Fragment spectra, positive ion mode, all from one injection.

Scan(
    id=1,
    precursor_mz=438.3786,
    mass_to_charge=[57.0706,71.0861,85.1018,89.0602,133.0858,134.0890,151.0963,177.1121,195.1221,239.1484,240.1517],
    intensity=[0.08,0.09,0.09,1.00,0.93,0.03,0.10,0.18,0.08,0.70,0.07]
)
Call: By mass alone: 89.0602 C4H9O2+, 85.1018 C6H13+, 71.0861 C5H11+, 57.0706 C4H9+. Commonly read as 89.0602 (polyethylene glycol unit), though other structures fit. Eluted at 1211 s.

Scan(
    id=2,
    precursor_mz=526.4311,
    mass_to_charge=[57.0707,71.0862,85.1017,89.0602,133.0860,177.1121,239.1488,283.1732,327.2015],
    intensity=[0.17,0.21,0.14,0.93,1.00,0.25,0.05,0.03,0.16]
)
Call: By mass alone: 133.0860 C6H13O3+, 89.0602 C4H9O2+, 85.1017 C6H13+, 71.0862 C5H11+. Commonly read as 133.0860 (polyethylene glycol unit), 89.0602 (polyethylene glycol unit), though other structures fit. Eluted at 1198 s.

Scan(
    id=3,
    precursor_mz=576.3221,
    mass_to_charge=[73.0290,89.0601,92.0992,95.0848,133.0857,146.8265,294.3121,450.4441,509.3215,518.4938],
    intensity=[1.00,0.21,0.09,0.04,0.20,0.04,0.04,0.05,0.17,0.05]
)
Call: By mass alone: 89.0601 C4H9O2+, 73.0290 C3H5O2+. Commonly read as 89.0601 (polyethylene glycol unit), though other structures fit. Eluted at 1196 s.

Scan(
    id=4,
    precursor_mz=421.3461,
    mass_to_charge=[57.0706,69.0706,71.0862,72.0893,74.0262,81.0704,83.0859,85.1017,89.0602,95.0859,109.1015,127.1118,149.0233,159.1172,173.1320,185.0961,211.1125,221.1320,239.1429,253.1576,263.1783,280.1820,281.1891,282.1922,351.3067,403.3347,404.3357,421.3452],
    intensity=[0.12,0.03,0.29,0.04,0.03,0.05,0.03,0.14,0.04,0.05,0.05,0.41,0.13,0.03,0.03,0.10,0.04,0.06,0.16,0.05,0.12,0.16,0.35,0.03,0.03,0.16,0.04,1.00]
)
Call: By mass alone: 159.1172 C12H15+, 109.1015 C8H13+, 95.0859 C7H11+, 89.0602 C4H9O2+, 85.1017 C6H13+, 83.0859 C6H11+, 81.0704 C6H9+, 71.0862 C5H11+, 69.0706 C5H9+, 57.0706 C4H9+. Eluted at 1211 s.

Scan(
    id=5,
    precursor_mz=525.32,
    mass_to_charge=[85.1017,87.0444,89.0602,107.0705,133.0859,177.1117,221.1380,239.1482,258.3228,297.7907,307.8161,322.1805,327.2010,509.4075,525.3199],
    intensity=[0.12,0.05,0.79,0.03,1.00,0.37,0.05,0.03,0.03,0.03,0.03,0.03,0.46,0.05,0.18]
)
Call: By mass alone: 89.0602 C4H9O2+, 87.0444 C4H7O2+, 85.1017 C6H13+. Commonly read as 89.0602 (polyethylene glycol unit), though other structures fit. Eluted at 1201 s.

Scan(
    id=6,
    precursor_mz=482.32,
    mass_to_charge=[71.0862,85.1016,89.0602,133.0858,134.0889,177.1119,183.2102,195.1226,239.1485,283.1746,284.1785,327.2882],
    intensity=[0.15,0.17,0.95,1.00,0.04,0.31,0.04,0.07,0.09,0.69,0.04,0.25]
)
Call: By mass alone: 89.0602 C4H9O2+, 85.1016 C6H13+, 71.0862 C5H11+. Commonly read as 89.0602 (polyethylene glycol unit), though other structures fit. Eluted at 1205 s.

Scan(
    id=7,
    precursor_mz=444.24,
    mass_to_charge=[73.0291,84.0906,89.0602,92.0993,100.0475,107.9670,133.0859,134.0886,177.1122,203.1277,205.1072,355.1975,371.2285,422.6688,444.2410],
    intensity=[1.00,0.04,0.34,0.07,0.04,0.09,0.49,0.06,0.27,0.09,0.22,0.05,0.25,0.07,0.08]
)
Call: By mass alone: 89.0602 C4H9O2+, 73.0291 C3H5O2+. Commonly read as 89.0602 (polyethylene glycol unit), though other structures fit. Eluted at 1209 s.

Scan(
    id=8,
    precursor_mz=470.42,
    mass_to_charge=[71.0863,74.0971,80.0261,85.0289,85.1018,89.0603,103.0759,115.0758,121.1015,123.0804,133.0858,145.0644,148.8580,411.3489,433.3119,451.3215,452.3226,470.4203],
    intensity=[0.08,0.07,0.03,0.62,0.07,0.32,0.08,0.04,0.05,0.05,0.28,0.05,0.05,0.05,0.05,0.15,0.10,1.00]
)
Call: By mass alone: 121.1015 C9H13+, 115.0758 C6H11O2+, 103.0759 C5H11O2+, 89.0603 C4H9O2+, 85.1018 C6H13+, 85.0289 C4H5O2+, 74.0971 C4H12N+, 71.0863 C5H11+. Commonly read as 89.0603 (polyethylene glycol unit), though other structures fit. Eluted at 1206 s.

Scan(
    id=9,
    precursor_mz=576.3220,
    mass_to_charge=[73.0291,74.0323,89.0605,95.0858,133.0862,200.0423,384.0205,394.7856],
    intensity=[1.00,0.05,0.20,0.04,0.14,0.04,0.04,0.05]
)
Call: By mass alone: 133.0862 C6H13O3+, 89.0605 C4H9O2+, 73.0291 C3H5O2+. Commonly read as 89.0605 (polyethylene glycol unit), though other structures fit. Eluted at 1209 s.

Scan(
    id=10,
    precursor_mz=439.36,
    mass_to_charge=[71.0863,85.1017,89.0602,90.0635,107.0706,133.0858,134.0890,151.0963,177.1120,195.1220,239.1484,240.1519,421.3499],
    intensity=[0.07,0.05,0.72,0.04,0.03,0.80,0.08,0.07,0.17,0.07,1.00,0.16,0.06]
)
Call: By mass alone: 89.0602 C4H9O2+, 85.1017 C6H13+, 71.0863 C5H11+. Commonly read as 89.0602 (polyethylene glycol unit), though other structures fit. Eluted at 1212 s.

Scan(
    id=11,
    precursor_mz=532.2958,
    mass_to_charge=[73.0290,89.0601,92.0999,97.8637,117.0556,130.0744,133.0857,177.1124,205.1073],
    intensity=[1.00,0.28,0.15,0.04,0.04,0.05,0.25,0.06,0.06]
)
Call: By mass alone: 89.0601 C4H9O2+, 73.0290 C3H5O2+. Commonly read as 89.0601 (polyethylene glycol unit), though other structures fit. Eluted at 1198 s.

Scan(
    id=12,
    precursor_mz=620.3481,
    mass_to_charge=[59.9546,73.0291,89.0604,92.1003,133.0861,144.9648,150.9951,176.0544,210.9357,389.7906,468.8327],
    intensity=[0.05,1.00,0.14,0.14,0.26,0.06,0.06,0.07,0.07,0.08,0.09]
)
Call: By mass alone: 133.0861 C6H13O3+, 89.0604 C4H9O2+, 73.0291 C3H5O2+. Commonly read as 133.0861 (polyethylene glycol unit), though other structures fit. Eluted at 1197 s.

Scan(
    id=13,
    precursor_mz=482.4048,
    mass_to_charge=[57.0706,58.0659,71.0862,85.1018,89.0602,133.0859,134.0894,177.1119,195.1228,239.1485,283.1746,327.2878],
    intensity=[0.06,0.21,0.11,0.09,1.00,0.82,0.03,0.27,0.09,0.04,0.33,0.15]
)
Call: By mass alone: 89.0602 C4H9O2+, 85.1018 C6H13+, 71.0862 C5H11+, 58.0659 C3H8N+, 57.0706 C4H9+. Commonly read as 89.0602 (polyethylene glycol unit), though other structures fit. Eluted at 1206 s.

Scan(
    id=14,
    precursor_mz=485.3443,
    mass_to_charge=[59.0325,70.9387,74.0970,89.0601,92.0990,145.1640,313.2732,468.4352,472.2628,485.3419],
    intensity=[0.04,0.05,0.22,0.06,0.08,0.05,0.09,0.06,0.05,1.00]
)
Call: By mass alone: 89.0601 C4H9O2+, 74.0970 C4H12N+. Commonly read as 89.0601 (polyethylene glycol unit), though other structures fit. Eluted at 1207 s.

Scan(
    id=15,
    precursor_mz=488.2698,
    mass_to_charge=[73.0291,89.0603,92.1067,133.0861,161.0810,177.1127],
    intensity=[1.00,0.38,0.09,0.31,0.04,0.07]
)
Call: By mass alone: 133.0861 C6H13O3+, 89.0603 C4H9O2+, 73.0291 C3H5O2+. Commonly read as 133.0861 (polyethylene glycol unit), 89.0603 (polyethylene glycol unit), though other structures fit. Eluted at 1206 s.

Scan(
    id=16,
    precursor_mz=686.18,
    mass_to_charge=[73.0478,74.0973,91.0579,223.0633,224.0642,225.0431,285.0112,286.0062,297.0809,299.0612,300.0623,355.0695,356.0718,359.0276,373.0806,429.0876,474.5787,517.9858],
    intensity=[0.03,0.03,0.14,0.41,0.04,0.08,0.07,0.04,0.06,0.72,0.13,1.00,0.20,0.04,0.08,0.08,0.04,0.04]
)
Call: Likely siloxane background ion. (p = 0.95). Eluted at 1198 s.

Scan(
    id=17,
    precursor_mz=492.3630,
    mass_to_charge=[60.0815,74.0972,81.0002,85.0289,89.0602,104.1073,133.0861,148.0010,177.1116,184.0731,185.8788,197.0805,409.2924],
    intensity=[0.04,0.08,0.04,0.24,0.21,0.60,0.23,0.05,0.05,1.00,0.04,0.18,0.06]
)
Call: By mass alone: 133.0861 C6H13O3+, 104.1073 C5H14NO+, 89.0602 C4H9O2+, 85.0289 C4H5O2+, 74.0972 C4H12N+. Commonly read as 133.0861 (polyethylene glycol unit), 104.1073 (choline), 89.0602 (polyethylene glycol unit), though other structures fit. Eluted at 1212 s.

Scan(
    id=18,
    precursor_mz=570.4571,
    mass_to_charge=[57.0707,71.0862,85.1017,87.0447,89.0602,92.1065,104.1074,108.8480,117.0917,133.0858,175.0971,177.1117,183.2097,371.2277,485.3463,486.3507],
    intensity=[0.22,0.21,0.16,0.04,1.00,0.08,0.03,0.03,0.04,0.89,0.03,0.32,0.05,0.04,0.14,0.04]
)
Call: By mass alone: 89.0602 C4H9O2+, 85.1017 C6H13+, 71.0862 C5H11+, 57.0707 C4H9+. Commonly read as 89.0602 (polyethylene glycol unit), though other structures fit. Eluted at 1191 s.

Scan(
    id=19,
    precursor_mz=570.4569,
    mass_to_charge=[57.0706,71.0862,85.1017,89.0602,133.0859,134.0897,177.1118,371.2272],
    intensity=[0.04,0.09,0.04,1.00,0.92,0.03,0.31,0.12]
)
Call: By mass alone: 89.0602 C4H9O2+, 71.0862 C5H11+. Commonly read as 89.0602 (polyethylene glycol unit), though other structures fit. Eluted at 1202 s.

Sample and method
Organism or sample type: Theonella swinhoei
Acquired on: Q Exactive
Preparation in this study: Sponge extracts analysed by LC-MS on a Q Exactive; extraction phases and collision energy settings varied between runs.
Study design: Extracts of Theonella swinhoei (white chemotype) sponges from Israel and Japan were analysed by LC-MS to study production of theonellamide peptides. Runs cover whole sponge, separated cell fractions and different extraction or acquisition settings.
Data set: Theonella swinhoei (white chemotype)
